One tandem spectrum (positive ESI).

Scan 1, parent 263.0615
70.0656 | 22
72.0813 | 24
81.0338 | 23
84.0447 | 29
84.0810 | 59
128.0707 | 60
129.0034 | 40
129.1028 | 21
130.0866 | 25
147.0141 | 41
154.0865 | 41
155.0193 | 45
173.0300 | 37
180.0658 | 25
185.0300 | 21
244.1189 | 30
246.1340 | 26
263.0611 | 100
Small ions: 84.0447 C4H6NO+, 70.0656 C4H8N+. No confident formula. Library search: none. Retention 19 s.

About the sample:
Sample origin: Rattus norvegicus
Mass spectrometer: Q Exactive
Preparation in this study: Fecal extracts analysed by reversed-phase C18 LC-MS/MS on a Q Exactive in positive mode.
Material: feces
Treatment: control diet
Setting: normal light-dark cycle
Project: ONR Primary - Rat - fecal
